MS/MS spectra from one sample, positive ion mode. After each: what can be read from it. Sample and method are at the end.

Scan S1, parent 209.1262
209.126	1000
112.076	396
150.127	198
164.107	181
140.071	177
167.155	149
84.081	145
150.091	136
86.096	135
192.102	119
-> Ion C9H18N2NaO2+, likely [M+Na]+ of C9H18N2O2; structure open. This ion alone may not settle the call. Elutes at 151 s.
Peak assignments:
- 84.081 C5H10N+ loss of C4H8NNaO2
- 86.096 C5H12N+ loss of C4H6NNaO2
- 112.076 C6H10NO+ loss of C3H8NNaO
- 140.071 C7H10NO2+ loss of C2H8NNa
- 150.091 C9H12NO+ loss of H6NNaO
- 209.126 C9H18N2NaO2+ precursor

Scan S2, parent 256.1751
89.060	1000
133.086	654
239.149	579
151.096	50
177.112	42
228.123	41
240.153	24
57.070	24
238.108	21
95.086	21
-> [M+NH4]+ of C10H22O6; probably pentaethylene glycol, OCCOCCOCCOCCOCCO or a near isomer. Likely class: Organooxygen compounds. Elutes at 148 s.
Peak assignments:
- 89.060 C4H9O2+ loss of C6H17NO4
- 133.086 C6H13O3+ loss of C4H13NO3
- 151.096 C6H15O4+ loss of C4H11NO2
- 177.112 C8H17O4+ loss of C2H9NO2
- 239.149 C10H23O6+ loss of NH3
Structure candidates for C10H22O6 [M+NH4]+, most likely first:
- pentaethylene glycol, OCCOCCOCCOCCOCCO, p=0.46
- other, p=0.54

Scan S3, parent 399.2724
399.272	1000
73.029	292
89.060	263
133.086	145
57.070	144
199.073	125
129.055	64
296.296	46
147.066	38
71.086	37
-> By mass alone: 133.086 C6H13O3+, 129.055 C6H9O3+, 89.060 C4H9O2+, 73.029 C3H5O2+, 71.086 C5H11+, 57.070 C4H9+. No formula scored well. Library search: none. Elutes at 147 s.

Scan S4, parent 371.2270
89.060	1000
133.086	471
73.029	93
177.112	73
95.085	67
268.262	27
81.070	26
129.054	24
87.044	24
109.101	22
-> [M+H]+ of C16H34O9, probably Octaethylene glycol, OCCOCCOCCOCCOCCOCCOCCOCCO. Elutes at 144 s.
Peak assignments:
- 73.029 C3H5O2+
- 89.060 C4H9O2+ (*CCOCCO)
- 95.085 C7H11+
- 133.086 C6H13O3+ (*CCOCCOCCO)
- 177.112 C8H17O4+ (*CCOCCOCCOCCO)
Structure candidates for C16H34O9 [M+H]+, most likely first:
- Octaethylene glycol, OCCOCCOCCOCCOCCOCCOCCOCCO, p=0.90
- other, p=0.10

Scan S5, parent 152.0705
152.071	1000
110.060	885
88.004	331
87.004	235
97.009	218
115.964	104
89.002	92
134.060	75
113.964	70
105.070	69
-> Ion C8H10NO2+, likely [M+H]+ of C8H9NO2; structure open. Elutes at 151 s.
Peak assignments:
- 110.060 C6H8NO+ loss of C2H2O
- 134.060 C8H8NO+ loss of H2O
- 152.071 C8H10NO2+ precursor

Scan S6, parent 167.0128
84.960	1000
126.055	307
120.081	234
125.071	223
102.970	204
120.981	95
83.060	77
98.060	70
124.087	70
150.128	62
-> Reads as calcium adduct ion (CaC5H7N2O2+). Elutes at 149 s.

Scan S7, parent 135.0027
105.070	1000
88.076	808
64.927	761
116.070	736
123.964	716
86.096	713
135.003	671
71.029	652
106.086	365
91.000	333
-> No formula scored well. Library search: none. Elutes at 142 s.

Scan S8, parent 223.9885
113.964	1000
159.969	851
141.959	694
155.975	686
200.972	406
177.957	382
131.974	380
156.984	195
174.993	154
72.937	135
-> Likely inorganic or metal-containing ion. Elutes at 146 s.

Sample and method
Mass spectrometer: Q Exactive
Study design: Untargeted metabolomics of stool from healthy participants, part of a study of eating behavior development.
Method: C18 RP-UHPLC, Q Exactive, positive mode
Run type: blank
Study: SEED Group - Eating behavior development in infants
Tags: Metabolomics
Accession: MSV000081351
